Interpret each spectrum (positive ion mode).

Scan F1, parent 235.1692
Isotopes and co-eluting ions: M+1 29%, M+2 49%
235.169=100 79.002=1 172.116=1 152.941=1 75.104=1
Best ion formula, uncertain: C15H23O2+. This scan alone may not settle the call. RT 21.2 min. CE 21.

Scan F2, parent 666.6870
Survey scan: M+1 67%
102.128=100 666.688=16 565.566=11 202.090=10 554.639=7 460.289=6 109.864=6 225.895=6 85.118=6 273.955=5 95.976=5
Ranked ion formulas (unconfirmed): C42H88N3O2+ (40% of fragment height). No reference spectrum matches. RT 21.2 min. CE 21.

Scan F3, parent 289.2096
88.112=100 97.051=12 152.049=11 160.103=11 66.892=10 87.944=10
No confident formula. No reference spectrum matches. RT 21.2 min. CE 21.

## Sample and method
Organism: Homo sapiens; human cytomegalovirus
Acquired on: Thermo Orbitrap Exploris 240
Sample: dose: 100 ug/mL; treatment: HCMV infection with phosphonoacetic acid; strain: primary human foreskin fibroblasts (HFF); method: positive mode, reversed phase C18; time: 72 hours post infection; material: cultured primary fibroblast cells
Data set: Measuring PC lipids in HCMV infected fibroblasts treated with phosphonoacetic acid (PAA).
